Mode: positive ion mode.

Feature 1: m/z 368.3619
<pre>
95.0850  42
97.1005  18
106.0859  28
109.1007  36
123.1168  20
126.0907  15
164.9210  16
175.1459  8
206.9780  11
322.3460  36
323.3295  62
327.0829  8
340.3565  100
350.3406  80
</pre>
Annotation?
Low-mass fragments fit 126.0907 C7H12NO+, 123.1168 C9H15+, 109.1007 C8H13+, 106.0859 C4H12NO2+, 97.1005 C7H13+, 95.0850 C7H11+. Retention 31.7 min.

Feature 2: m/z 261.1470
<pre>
95.0844  20 C7H11+
121.1012  46 C9H13+
135.0800  100 C9H11O+
135.1164  42 C10H15+
149.1320  37 C11H17+
163.1487  28 C12H19+ (C4H2O3 lost)
184.2004  23
197.7694  19
209.8997  19
222.0466  19
236.7913  20
238.2583  17
243.2096  62
</pre>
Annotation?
Tentative composition C16H21O3+. This scan alone may not settle the call. Retention 32.8 min.

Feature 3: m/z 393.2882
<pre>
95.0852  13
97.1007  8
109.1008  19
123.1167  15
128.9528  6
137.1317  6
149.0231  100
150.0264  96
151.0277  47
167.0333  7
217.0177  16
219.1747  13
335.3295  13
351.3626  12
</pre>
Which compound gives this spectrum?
Low-mass fragments fit 137.1317 C10H17+, 123.1167 C9H15+, 109.1008 C8H13+, 97.1007 C7H13+, 95.0852 C7H11+. Retention 32.6 min.

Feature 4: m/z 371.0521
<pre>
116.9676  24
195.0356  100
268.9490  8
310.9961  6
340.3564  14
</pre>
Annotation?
Reads as metal adduct ion. This scan alone may not settle the call. Retention 31.4 min.

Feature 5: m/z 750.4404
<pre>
152.0063  3 C3H3N3NaO3+
184.0731  1 C10H11NNaO+
185.0932  1 C11H14NaO+
219.1738  5 C15H23O+
241.1559  1 C15H22NaO+
314.1104  18 C14H17N3NaO4+
370.1728  7 C18H25N3NaO4+
532.2768  18 C29H39N3NaO5+
588.3386  1 C33H47N3NaO5+
750.4421  100 C44H61N3NaO6+ (precursor)
</pre>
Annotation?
Likely formula C44H61N3O6 ([M+Na]+, ion C44H61N3NaO6+). Retention 32.2 min.
Candidates for C44H61N3O6 [M+Na]+, with the chance of each: CC(C)(C)c1cc(Cn2c(=O)n(Cc3cc(C(C)(C)C)c(O)c(C(C)(C)C)c3)c(=O)n(Cc3cc(C(C)(C)C)c(O)c(C(C)(C)C)c3)c2=O)ccc1O 0.24 | CCCCc1cc(O)ccc1Cn1c(=O)n(Cc2cc(CCCC)c(O)c(CCCC)c2)c(=O)n(Cc2cc(CCCC)c(O)c(CCCC)c2)c1=O 0.03 | not listed 0.73

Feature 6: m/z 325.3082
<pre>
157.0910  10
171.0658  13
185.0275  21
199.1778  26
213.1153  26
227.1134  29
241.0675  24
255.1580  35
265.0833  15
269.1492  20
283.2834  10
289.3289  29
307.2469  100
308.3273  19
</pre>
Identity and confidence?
The ion is C21H41O2+. This scan alone may not settle the call. Some main peaks are unassigned, so the spectrum may be mixed. Retention 32.8 min.

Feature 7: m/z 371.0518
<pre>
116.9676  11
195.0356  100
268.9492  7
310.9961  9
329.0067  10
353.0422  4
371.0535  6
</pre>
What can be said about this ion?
Reads as metal adduct ion. Retention 27.7 min.

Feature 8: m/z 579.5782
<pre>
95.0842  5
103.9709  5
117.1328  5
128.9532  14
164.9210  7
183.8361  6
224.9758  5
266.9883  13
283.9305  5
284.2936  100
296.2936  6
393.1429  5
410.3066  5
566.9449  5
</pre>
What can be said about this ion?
Formula candidates: C37H75N2O2+ 0.11. Retention 28.6 min.

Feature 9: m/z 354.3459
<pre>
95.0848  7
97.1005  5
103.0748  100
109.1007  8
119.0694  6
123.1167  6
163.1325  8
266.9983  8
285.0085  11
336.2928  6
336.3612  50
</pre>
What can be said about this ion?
Low-mass fragments fit 123.1167 C9H15+, 119.0694 C5H11O3+, 109.1007 C8H13+, 103.0748 C5H11O2+, 97.1005 C7H13+, 95.0848 C7H11+. Retention 27.4 min.

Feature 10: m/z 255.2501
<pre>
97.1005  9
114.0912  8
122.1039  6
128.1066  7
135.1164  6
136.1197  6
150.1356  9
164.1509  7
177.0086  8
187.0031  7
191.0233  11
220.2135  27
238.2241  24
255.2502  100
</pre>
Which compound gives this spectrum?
Neutral losses: NH3 to 238.2241, H2O + NH3 to 220.2135. Retention 27.7 min.

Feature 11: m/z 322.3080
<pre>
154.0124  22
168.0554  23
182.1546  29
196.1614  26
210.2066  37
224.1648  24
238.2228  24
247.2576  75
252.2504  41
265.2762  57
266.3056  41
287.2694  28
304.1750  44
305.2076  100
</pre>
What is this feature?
The ion is C21H40NO+. This scan alone may not settle the call. Retention 28.5 min.

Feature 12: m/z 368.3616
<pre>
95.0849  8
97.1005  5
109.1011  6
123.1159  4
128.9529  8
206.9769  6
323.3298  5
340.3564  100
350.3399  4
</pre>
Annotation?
Low-mass fragments fit 109.1011 C8H13+, 97.1005 C7H13+, 95.0849 C7H11+. Formula candidates: C22H46N3O+ 0.25. Retention 30.3 min.

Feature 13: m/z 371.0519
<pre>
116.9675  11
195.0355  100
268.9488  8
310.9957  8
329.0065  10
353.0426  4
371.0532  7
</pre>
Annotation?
Reads as metal adduct ion. Retention 28.8 min.

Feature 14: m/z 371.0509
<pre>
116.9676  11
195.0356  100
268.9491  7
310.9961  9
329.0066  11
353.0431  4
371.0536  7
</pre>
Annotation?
Reads as metal adduct ion. Retention 29.9 min.

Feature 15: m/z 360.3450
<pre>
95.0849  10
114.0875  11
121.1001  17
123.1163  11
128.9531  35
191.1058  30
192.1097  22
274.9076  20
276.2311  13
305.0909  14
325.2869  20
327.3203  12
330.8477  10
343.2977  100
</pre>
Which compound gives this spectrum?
Tentative composition C21H46NO3+. This scan alone may not settle the call. Retention 29.7 min.

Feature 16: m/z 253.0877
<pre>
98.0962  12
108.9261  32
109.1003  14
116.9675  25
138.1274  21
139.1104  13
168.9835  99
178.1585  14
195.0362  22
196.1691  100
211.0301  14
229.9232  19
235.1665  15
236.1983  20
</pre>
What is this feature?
Low-mass fragments fit 109.1003 C8H13+. Retention 29.0 min.

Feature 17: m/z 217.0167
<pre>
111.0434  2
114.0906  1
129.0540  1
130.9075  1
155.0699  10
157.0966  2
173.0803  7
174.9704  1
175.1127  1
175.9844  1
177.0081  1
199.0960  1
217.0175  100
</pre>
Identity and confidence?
Low-mass fragments fit 129.0540 C6H9O3+. Retention 30.8 min.

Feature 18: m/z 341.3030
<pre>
95.0849  8 C7H11+
97.1006  5 C7H13+
103.0749  1 C5H11O2+
109.1006  7 C8H13+
111.1162  3 C8H15+
121.1010  1 C9H13+
123.1164  4 C9H15+
128.9533  3
137.1319  1 C10H17+
209.0782  1
234.9177  1
267.2675  2 C18H35O+ (C3H6O2 lost)
285.2779  10 C18H37O2+ (C3H4O lost)
341.3040  100 C21H41O3+ (precursor)
</pre>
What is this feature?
Probably MG 18:0, C21H42O4, as [M+H-H2O]+. Retention 31.2 min.

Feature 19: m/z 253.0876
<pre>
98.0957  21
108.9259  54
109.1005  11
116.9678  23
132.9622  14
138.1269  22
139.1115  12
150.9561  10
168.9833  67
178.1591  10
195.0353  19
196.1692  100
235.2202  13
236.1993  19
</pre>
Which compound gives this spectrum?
Low-mass fragments fit 139.1115 C9H15O+, 109.1005 C8H13+. Retention 30.2 min.

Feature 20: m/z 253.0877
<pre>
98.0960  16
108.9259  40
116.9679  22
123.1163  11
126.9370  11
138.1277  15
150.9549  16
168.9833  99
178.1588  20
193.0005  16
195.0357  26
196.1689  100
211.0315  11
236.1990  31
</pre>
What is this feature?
Low-mass fragments fit 123.1163 C9H15+. Retention 31.4 min.

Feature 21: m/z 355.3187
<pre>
95.0850  78 C7H11+
97.1008  62 C7H13+
103.0747  88 C5H11O2+
104.0780  40
109.1009  60 C8H13+
121.1009  64 C9H13+
123.1163  37 C9H15+
128.9530  34
135.1165  68 C10H15+
149.1319  52 C11H17+
247.2413  83
270.3152  35
285.0092  45
310.3093  100
</pre>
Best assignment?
The ion is C22H43O3+. Class: Fatty Acyls. Retention 33.2 min.

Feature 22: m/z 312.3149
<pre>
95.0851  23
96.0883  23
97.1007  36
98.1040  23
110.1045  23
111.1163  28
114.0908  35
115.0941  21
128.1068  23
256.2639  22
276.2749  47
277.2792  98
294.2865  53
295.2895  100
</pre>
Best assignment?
Neutral losses: NH3 to 295.2895, H2O + NH3 to 277.2792. Low-mass fragments fit 111.1163 C8H15+, 97.1007 C7H13+, 95.0851 C7H11+. Retention 30.4 min.

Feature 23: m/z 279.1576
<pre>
95.0847  10 C7H11+
109.1003  11 C8H13+
121.1015  8 C9H13+
123.1161  10 C9H15+
135.1158  7 C10H15+
149.0229  100 C8H5O3+
151.1479  6 C11H19+
203.2085  5
223.1701  5
244.2121  8
261.2213  13
262.2236  38
</pre>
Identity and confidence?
Likely formula C16H22O4 ([M+H]+, ion C16H23O4+). Class: Benzene and substituted derivatives. Retention 32.5 min.
Candidates for C16H22O4 [M+H]+, with the chance of each: Dibutyl phthalate, CCCCOC(=O)c1ccccc1C(=O)OCCCC 0.30 | Diisobutyl phthalate, CC(C)COC(=O)c1ccccc1C(=O)OCC(C)C 0.07 | MEHP, CCCCC(CC)COC(=O)c1ccccc1C(=O)O 0.05 | not listed 0.58

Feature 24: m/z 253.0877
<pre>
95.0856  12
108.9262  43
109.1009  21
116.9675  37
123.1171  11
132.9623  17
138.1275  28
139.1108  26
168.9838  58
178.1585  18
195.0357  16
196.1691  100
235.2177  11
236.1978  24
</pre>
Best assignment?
Low-mass fragments fit 123.1171 C9H15+, 109.1009 C8H13+, 95.0856 C7H11+. Retention 28.0 min.

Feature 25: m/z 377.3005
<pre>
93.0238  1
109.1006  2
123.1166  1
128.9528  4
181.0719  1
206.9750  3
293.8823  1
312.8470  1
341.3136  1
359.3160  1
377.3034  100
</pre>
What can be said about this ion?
Tentative composition C20H37N6O+. This scan alone may not settle the call. Retention 33.2 min.

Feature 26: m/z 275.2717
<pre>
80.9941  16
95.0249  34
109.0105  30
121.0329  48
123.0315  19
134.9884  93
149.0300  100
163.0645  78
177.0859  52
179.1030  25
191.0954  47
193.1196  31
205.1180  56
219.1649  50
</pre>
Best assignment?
The ion is C20H35+. This scan alone may not settle the call. Some main peaks are unassigned, so the spectrum may be mixed. Retention 30.4 min.

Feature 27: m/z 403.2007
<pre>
197.0356  9 C9H10O3P+
283.2618  6
291.0771  41 C15H16O4P+
347.1396  100 C19H24O4P+ (C4H8 lost)
403.2016  85 C23H32O4P+ (precursor)
</pre>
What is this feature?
Tentative composition C23H32O4P+. Retention 32.0 min.
Candidates for C23H31O4P [M+H]+, with the chance of each: Cc1cc2c(c(C(C)(C)C)c1)OP(=O)(O)Oc1c(cc(C)cc1C(C)(C)C)C2 0.27 | not listed 0.73

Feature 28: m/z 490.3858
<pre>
100.1116  100 C6H14N+
490.3856  13 C30H52NO4+ (precursor)
</pre>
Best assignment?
Tentative composition C30H52NO4+. Retention 32.6 min.

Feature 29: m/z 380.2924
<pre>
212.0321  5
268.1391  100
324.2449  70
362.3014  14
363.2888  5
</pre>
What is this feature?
The ion is C26H38NO+. This scan alone may not settle the call. Retention 27.2 min.

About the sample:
Organism or sample type: Homo sapiens
Acquired on: LTQ Orbitrap Velos
Time: 24 hours
Material: Calu-3 2B4 cells
Method: lipidomics, positive mode
Treatment: MERS-CoV delta16 mutant infection
Project: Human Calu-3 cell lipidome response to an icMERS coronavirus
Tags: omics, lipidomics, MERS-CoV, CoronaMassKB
